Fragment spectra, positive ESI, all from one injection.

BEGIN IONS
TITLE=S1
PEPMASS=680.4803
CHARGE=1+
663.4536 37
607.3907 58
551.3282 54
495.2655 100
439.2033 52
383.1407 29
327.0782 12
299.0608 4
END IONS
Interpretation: Likely Tris(2,4-di-tert-butylphenyl)phosphate, CC(C)(C)c1ccc(OP(=O)(Oc2ccc(C(C)(C)C)cc2C(C)(C)C)Oc2ccc(C(C)(C)C)cc2C(C)(C)C)c(C(C)(C)C)c1 (C42H63O4P, [M+NH4]+). Class: Organic phosphoric acids and derivatives. Estimated probability 0.84. Eluted at 11.1 min.
Annotated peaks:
- 663.4536 C42H64O4P+ loss of NH3
- 607.3907 C38H56O4P+ loss of C4H11N
- 551.3282 C34H48O4P+
- 495.2655 C30H40O4P+
- 439.2033 C26H32O4P+
- 383.1407 C22H24O4P+
- 327.0782 C18H16O4P+
Chance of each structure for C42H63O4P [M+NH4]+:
- Tris(2,4-di-tert-butylphenyl)phosphate, CC(C)(C)c1ccc(OP(=O)(Oc2ccc(C(C)(C)C)cc2C(C)(C)C)Oc2ccc(C(C)(C)C)cc2C(C)(C)C)c(C(C)(C)C)c1, p=0.84
- not listed, p=0.16

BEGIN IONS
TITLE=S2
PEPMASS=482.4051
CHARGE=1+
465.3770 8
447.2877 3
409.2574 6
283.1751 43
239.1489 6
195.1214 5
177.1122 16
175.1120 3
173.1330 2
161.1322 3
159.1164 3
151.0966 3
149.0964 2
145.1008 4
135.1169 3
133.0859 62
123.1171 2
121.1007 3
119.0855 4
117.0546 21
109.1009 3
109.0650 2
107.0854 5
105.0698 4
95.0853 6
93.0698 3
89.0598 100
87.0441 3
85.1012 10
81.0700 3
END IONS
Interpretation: Ion C25H56NO7+, likely [M+NH4]+ of C25H52O7; structure open. Estimated probability 0.81. Eluted at 11.1 min.
Annotated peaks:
- 465.3770 C25H53O7+ loss of NH3
- 283.1751 C12H27O7+
- 239.1489 C10H23O6+
- 145.1008 C11H13+
- 119.0855 C9H11+
- 117.0546 C5H9O3+
- 107.0854 C8H11+
- 105.0698 C8H9+
- 95.0853 C7H11+
- 85.1012 C6H13+
Chance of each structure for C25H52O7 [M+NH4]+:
- CCCCCCCCCCCCCOCCOCCOCCOCCOCCOCCO, p=0.13
- CCCCCCCCCCCC(C)OCCOCCOCCOCCOCCOCCO (in silico), p=0.07
- not listed, p=0.80

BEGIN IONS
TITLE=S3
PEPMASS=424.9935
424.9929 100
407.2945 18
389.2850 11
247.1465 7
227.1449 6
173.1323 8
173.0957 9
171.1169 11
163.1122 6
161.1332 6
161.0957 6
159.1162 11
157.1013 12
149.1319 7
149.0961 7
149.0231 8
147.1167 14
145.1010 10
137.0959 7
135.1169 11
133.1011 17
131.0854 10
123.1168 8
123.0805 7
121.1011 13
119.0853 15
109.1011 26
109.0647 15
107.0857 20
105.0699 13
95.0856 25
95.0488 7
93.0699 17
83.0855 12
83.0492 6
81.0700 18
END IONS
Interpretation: Low-mass fragments fit 173.1323 C13H17+, 173.0957 C12H13O+, 171.1169 C13H15+, 163.1122 C11H15O+, 157.1013 C12H13+, 149.1319 C11H17+, 149.0961 C10H13O+, 147.1167 C11H15+, 145.1010 C11H13+, 137.0959 C9H13O+, 135.1169 C10H15+, 133.1011 C10H13+, 131.0854 C10H11+, 123.1168 C9H15+, 123.0805 C8H11O+, 121.1011 C9H13+, 119.0853 C9H11+, 109.1011 C8H13+, 109.0647 C7H9O+, 107.0857 C8H11+, 105.0699 C8H9+, 95.0856 C7H11+, 95.0488 C6H7O+, 93.0699 C7H9+, 83.0855 C6H11+, 83.0492 C5H7O+, 81.0700 C6H9+. Formula candidates: C22H15BrClO2+ 0.46; C17H16BrCl2N4+ 0.22. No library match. Eluted at 11.1 min.

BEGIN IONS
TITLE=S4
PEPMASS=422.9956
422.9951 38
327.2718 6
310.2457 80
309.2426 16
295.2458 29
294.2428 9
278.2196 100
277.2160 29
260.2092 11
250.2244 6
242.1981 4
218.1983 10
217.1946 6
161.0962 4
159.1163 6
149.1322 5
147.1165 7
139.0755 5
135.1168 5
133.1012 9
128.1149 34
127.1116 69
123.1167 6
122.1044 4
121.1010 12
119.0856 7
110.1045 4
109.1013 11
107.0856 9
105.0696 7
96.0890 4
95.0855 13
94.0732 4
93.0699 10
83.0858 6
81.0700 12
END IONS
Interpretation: Low-mass fragments fit 159.1163 C12H15+, 149.1322 C11H17+, 147.1165 C11H15+, 135.1168 C10H15+, 133.1012 C10H13+, 127.1116 C8H15O+, 123.1167 C9H15+, 121.1010 C9H13+, 119.0856 C9H11+, 109.1013 C8H13+, 107.0856 C8H11+, 105.0696 C8H9+, 95.0855 C7H11+, 93.0699 C7H9+, 83.0858 C6H11+, 81.0700 C6H9+. No confident formula. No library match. Eluted at 11.1 min.

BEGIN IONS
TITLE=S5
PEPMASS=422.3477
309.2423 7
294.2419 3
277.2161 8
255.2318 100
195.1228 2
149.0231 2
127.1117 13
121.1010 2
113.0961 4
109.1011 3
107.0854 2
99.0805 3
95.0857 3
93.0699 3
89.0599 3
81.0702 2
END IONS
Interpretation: Ion formula C22H48NO6+; adduct and structure open. This scan alone may not settle the call. Some main peaks are unassigned, so the spectrum may be mixed. Eluted at 11.1 min.

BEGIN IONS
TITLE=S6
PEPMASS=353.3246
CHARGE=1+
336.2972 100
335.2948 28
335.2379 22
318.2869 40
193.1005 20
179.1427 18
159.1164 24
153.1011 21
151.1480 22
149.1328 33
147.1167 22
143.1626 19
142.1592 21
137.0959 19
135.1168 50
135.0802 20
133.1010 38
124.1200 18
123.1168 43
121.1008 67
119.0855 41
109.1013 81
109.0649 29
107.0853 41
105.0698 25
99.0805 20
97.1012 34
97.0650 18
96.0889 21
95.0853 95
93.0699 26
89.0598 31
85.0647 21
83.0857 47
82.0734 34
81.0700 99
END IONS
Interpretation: Tentative composition C22H42NO2+. The selected precursor is its M+1 isotope peak. Estimated probability 0.66. Eluted at 11.1 min.

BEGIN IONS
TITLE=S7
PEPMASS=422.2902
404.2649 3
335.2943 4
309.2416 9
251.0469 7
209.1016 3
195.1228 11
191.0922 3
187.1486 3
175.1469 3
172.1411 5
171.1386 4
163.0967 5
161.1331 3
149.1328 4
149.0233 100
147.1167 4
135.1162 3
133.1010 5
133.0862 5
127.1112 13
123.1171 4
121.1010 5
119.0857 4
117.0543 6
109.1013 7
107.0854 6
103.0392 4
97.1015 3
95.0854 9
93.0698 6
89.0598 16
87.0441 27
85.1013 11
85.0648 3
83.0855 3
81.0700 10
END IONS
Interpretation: Ion formula C24H40NO5+; adduct and structure open. This scan alone may not settle the call. Estimated probability 0.91. Eluted at 11.2 min.
Annotated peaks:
- 335.2943 C22H39O2+ loss of C2HNO3
- 309.2416 C19H33O3+
- 195.1228 C8H19O5+
- 163.0967 C7H15O4+
- 149.0233 C8H5O3+
- 147.1167 C11H15+
- 133.1010 C10H13+
- 127.1112 C8H15O+
- 123.1171 C9H15+
- 121.1010 C9H13+
- 119.0857 C9H11+
- 117.0543 C5H9O3+
- 109.1013 C8H13+
- 107.0854 C8H11+
- 95.0854 C7H11+
- 93.0698 C7H9+
- 87.0441 C4H7O2+
- 85.1013 C6H13+
- 81.0700 C6H9+

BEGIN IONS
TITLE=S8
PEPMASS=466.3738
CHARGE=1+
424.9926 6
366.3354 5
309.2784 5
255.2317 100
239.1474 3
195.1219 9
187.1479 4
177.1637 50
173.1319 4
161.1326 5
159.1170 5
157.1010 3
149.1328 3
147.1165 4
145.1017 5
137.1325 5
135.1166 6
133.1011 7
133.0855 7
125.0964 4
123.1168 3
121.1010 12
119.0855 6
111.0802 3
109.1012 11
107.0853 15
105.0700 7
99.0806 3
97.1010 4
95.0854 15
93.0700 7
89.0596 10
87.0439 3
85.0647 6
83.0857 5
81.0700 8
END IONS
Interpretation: Ion C24H52NO7+, likely [M+NH4]+ of C24H48O7; structure open. This scan alone may not settle the call. Estimated probability 0.77. Eluted at 11.1 min.
Annotated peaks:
- 366.3354 C23H44NO2+
- 255.2317 C16H31O2+
- 195.1219 C8H19O5+
- 177.1637 C13H21+
- 161.1326 C12H17+
- 159.1170 C12H15+
- 145.1017 C11H13+
- 137.1325 C10H17+
- 135.1166 C10H15+
- 133.1011 C10H13+
- 125.0964 C8H13O+
- 121.1010 C9H13+
- 119.0855 C9H11+
- 109.1012 C8H13+
- 107.0853 C8H11+
- 105.0700 C8H9+
- 97.1010 C7H13+
- 95.0854 C7H11+
- 93.0700 C7H9+
- 85.0647 C5H9O+
- 83.0857 C6H11+
- 81.0700 C6H9+
Chance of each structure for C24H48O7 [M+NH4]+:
- CCCCCCCCCCCCCOCCOCCOCCOCCOCC(=O)OC, p=0.43
- not listed, p=0.57

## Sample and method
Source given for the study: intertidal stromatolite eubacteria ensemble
MS platform: Q Exactive
Study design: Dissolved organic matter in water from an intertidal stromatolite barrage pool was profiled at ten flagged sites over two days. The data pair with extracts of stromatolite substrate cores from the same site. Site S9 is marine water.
Setting: stromatolite barrage pool
Method: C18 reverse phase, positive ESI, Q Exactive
Extract: methanol (100%)
Site: S1
Material: pool water (dissolved organic matter)
Dataset: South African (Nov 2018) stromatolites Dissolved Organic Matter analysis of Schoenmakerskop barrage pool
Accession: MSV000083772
